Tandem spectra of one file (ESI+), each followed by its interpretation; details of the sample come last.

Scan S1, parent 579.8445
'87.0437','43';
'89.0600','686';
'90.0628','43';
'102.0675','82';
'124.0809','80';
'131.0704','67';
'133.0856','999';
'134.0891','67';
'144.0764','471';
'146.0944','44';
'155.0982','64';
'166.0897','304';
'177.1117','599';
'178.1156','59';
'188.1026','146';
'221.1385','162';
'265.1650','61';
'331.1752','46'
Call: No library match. No formula scored well. Low-mass fragments fit 144.0764 C5H10N3O2+, 131.0704 C6H11O3+, 89.0600 C4H9O2+. Often a marker: 89.0600 (polyethylene glycol unit); isomers are possible. RT = 4.1 min

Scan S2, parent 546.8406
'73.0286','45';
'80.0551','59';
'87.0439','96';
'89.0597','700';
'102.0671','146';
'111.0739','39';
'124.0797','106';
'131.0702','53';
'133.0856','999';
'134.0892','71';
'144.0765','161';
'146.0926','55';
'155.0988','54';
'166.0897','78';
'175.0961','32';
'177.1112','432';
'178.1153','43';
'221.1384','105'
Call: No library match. No formula scored well. Low-mass fragments fit 144.0765 C5H10N3O2+, 131.0702 C6H11O3+, 89.0597 C4H9O2+, 87.0439 C4H7O2+. Often a marker: 89.0597 (polyethylene glycol unit); isomers are possible. RT = 4.1 min

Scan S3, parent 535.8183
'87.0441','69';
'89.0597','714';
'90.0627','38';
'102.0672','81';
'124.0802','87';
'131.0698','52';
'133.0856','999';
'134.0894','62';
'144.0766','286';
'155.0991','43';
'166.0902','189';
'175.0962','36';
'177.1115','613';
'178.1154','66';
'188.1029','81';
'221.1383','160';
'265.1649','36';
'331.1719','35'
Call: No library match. No formula scored well. Low-mass fragments fit 131.0698 C6H11O3+, 89.0597 C4H9O2+, 87.0441 C4H7O2+. Often a marker: 89.0597 (polyethylene glycol unit); isomers are possible. RT = 4.0 min

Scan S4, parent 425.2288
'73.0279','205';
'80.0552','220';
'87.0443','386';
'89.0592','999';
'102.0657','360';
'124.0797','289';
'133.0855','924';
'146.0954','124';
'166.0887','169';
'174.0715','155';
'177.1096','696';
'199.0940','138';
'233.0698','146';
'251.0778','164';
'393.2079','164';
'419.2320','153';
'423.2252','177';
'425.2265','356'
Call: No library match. No formula scored well. Low-mass fragments fit 146.0954 C10H12N+, 102.0657 C3H8N3O+, 89.0592 C4H9O2+, 87.0443 C4H7O2+, 73.0279 C3H5O2+. Often a marker: 89.0592 (polyethylene glycol unit); isomers are possible. RT = 4.2 min

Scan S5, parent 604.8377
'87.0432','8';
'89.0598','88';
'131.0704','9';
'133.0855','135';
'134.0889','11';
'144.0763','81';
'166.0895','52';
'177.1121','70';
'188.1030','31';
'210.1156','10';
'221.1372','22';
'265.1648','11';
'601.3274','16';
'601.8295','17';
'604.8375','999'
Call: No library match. No formula scored well. Low-mass fragments fit 144.0763 C5H10N3O2+, 131.0704 C6H11O3+, 89.0598 C4H9O2+, 87.0432 C4H7O2+. Often a marker: 89.0598 (polyethylene glycol unit); isomers are possible. RT = 4.1 min

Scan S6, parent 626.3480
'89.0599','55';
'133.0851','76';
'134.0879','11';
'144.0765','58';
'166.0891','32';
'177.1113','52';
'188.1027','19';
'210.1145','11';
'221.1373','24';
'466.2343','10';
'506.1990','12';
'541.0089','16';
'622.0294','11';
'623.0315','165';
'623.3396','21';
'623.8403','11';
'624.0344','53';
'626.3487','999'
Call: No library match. No formula scored well. Low-mass fragments fit 144.0765 C5H10N3O2+, 89.0599 C4H9O2+. Often a marker: 89.0599 (polyethylene glycol unit); isomers are possible. RT = 4.2 min

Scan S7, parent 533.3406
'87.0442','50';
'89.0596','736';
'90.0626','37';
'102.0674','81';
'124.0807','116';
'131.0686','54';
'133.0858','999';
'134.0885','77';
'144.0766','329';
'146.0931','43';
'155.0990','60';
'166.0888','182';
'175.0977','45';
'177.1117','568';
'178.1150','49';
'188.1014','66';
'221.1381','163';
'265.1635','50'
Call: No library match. No formula scored well. Low-mass fragments fit 144.0766 C5H10N3O2+, 89.0596 C4H9O2+, 87.0442 C4H7O2+. Often a marker: 89.0596 (polyethylene glycol unit); isomers are possible. RT = 4.0 min

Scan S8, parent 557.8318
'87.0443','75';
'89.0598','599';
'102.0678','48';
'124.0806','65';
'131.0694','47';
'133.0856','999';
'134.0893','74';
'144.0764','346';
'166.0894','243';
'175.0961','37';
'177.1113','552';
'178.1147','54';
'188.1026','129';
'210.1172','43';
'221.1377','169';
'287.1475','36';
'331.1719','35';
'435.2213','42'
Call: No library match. No formula scored well. Low-mass fragments fit 144.0764 C5H10N3O2+, 89.0598 C4H9O2+, 87.0443 C4H7O2+. Often a marker: 89.0598 (polyethylene glycol unit); isomers are possible. RT = 4.0 min

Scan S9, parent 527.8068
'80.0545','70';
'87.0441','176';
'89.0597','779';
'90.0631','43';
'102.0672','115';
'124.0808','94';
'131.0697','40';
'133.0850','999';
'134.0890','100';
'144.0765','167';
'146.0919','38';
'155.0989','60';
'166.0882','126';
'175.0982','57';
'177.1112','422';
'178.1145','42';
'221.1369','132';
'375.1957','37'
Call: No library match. No formula scored well. Low-mass fragments fit 144.0765 C5H10N3O2+, 89.0597 C4H9O2+, 87.0441 C4H7O2+. Often a marker: 89.0597 (polyethylene glycol unit); isomers are possible. RT = 4.0 min

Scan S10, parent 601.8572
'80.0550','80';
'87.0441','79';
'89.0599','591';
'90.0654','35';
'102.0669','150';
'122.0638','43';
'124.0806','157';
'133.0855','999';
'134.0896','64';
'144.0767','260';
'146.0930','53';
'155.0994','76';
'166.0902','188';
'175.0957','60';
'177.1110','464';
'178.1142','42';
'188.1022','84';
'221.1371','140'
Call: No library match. No formula scored well. Low-mass fragments fit 89.0599 C4H9O2+, 87.0441 C4H7O2+. Often a marker: 89.0599 (polyethylene glycol unit); isomers are possible. RT = 4.1 min

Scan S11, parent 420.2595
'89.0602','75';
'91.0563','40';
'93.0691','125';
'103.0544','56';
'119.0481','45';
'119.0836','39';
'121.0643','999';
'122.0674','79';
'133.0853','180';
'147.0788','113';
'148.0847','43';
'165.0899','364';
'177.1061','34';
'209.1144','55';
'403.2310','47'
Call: Fragments: 403.2310 C20H35O8+, 165.0899 C10H13O2+, 121.0643 C8H9O+, 103.0544 C8H7+, 93.0691 C7H9+, 89.0602 C4H9O2+. Likely OCCOCCOCCOCCOCCOCCOCCOc1ccccc1 (C20H34O8, [M+NH4]+). Likely class: Phenol ethers. RT = 4.3 min.
Structure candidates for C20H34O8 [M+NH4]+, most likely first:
OCCOCCOCCOCCOCCOCCOCCOc1ccccc1 (77%)
not listed (23%)

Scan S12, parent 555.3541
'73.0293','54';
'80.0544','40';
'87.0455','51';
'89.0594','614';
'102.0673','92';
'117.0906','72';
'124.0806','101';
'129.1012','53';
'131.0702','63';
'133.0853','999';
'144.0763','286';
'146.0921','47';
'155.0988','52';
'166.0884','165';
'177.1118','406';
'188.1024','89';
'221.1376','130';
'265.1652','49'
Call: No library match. No formula scored well. Low-mass fragments fit 144.0763 C5H10N3O2+, 131.0702 C6H11O3+, 117.0906 C6H13O2+, 89.0594 C4H9O2+. Often a marker: 89.0594 (polyethylene glycol unit); isomers are possible. RT = 4.1 min

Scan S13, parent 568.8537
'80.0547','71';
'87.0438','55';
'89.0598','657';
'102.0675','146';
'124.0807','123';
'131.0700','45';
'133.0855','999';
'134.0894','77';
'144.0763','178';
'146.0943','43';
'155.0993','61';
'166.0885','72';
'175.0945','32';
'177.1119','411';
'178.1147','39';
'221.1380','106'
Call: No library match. No formula scored well. Low-mass fragments fit 144.0763 C5H10N3O2+, 89.0598 C4H9O2+, 87.0438 C4H7O2+. Often a marker: 89.0598 (polyethylene glycol unit); isomers are possible. RT = 4.1 min

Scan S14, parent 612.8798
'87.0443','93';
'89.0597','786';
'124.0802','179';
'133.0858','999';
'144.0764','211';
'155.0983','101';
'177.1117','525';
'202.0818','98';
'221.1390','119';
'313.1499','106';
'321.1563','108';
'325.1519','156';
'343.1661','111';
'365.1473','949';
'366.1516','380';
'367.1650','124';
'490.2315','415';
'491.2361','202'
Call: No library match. No formula scored well. Low-mass fragments fit 144.0764 C5H10N3O2+, 89.0597 C4H9O2+, 87.0443 C4H7O2+. Often a marker: 89.0597 (polyethylene glycol unit); isomers are possible. RT = 4.2 min

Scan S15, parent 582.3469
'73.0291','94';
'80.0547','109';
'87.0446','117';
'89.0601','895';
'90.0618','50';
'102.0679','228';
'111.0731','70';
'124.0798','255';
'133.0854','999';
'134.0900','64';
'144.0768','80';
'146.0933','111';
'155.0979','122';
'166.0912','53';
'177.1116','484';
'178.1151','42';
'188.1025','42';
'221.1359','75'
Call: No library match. No formula scored well. Low-mass fragments fit 89.0601 C4H9O2+, 87.0446 C4H7O2+. Often a marker: 89.0601 (polyethylene glycol unit); isomers are possible. RT = 4.1 min

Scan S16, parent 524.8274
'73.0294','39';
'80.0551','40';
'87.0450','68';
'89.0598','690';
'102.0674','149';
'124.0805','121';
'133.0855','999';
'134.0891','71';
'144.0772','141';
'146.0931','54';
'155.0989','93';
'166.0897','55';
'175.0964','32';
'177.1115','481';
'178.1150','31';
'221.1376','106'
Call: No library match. No formula scored well. Low-mass fragments fit 89.0598 C4H9O2+. Often a marker: 89.0598 (polyethylene glycol unit); isomers are possible. RT = 4.0 min

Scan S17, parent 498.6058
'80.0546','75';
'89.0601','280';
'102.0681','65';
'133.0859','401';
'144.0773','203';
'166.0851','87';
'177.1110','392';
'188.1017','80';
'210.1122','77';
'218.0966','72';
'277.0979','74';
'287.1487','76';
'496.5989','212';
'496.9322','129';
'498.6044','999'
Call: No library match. No formula scored well. Low-mass fragments fit 89.0601 C4H9O2+. Often a marker: 89.0601 (polyethylene glycol unit); isomers are possible. RT = 4.3 min

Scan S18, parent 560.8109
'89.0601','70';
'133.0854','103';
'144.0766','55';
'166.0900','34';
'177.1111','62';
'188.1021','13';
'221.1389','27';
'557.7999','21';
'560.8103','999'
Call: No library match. No formula scored well. Low-mass fragments fit 89.0601 C4H9O2+. Often a marker: 89.0601 (polyethylene glycol unit); isomers are possible. RT = 4.1 min

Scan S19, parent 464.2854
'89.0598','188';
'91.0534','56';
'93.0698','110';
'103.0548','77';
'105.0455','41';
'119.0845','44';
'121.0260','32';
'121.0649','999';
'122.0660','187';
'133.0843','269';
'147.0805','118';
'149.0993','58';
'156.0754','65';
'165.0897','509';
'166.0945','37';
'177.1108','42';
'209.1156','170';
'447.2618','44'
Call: Tentatively OCCOCCOCCOCCOCCOCCOCCOCCOc1ccccc1 (C22H38O9, [M+NH4]+). Likely class: Phenol ethers. This scan alone may not settle the call. RT = 4.4 min.
Structure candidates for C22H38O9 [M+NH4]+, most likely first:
OCCOCCOCCOCCOCCOCCOCCOCCOc1ccccc1 (60%)
not listed (40%)

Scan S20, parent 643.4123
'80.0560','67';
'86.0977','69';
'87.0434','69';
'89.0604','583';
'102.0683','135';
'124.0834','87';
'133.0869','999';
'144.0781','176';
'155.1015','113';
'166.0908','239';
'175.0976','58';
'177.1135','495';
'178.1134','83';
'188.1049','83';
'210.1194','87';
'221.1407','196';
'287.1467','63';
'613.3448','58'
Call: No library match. No formula scored well. Low-mass fragments fit 87.0434 C4H7O2+. RT = 4.2 min

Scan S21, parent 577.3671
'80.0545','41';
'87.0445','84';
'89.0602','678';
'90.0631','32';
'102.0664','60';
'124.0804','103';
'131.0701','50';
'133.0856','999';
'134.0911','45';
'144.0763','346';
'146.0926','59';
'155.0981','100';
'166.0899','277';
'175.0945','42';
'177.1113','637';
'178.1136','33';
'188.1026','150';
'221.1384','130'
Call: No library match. No formula scored well. Low-mass fragments fit 144.0763 C5H10N3O2+, 131.0701 C6H11O3+, 89.0602 C4H9O2+, 87.0445 C4H7O2+. Often a marker: 89.0602 (polyethylene glycol unit); isomers are possible. RT = 4.1 min

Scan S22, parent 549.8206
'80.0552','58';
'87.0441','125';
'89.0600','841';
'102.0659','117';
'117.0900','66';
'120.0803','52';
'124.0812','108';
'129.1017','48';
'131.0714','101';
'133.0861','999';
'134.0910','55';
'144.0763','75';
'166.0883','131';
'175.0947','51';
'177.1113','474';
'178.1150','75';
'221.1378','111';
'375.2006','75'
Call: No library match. No formula scored well. Low-mass fragments fit 144.0763 C5H10N3O2+, 120.0803 C8H10N+, 102.0659 C3H8N3O+, 89.0600 C4H9O2+, 87.0441 C4H7O2+. Often a marker: 89.0600 (polyethylene glycol unit); isomers are possible. RT = 4.1 min

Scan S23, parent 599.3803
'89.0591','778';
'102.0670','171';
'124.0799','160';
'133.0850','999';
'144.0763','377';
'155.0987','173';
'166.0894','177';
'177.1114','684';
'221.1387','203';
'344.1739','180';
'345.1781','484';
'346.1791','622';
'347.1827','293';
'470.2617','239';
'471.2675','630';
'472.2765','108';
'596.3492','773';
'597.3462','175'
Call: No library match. No formula scored well. Low-mass fragments fit 144.0763 C5H10N3O2+, 89.0591 C4H9O2+. Often a marker: 89.0591 (polyethylene glycol unit); isomers are possible. RT = 4.2 min

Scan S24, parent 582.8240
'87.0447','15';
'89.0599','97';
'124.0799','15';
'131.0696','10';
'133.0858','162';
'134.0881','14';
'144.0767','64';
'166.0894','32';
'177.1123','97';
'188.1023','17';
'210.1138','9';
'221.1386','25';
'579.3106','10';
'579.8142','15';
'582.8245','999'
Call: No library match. No formula scored well. Low-mass fragments fit 89.0599 C4H9O2+. Often a marker: 89.0599 (polyethylene glycol unit); isomers are possible. RT = 4.1 min

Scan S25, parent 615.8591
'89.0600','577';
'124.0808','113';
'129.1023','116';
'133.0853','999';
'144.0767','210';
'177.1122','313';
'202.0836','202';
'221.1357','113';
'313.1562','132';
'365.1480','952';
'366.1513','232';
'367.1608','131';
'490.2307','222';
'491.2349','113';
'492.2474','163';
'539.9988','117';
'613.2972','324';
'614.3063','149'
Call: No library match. No formula scored well. Low-mass fragments fit 129.1023 C6H13N2O+, 89.0600 C4H9O2+. Often a marker: 89.0600 (polyethylene glycol unit); isomers are possible. RT = 4.2 min

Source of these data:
Source: Homo sapiens
Instrument: maXis
Preparation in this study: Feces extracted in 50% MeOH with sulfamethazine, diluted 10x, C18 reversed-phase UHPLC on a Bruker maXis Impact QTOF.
Sample metadata: extract: 50% methanol; method: C18 RP-UHPLC, Bruker maXis Impact; clinical group: HIV infection with opioid and methamphetamine addiction; material: feces; treatment: with buffer
Project: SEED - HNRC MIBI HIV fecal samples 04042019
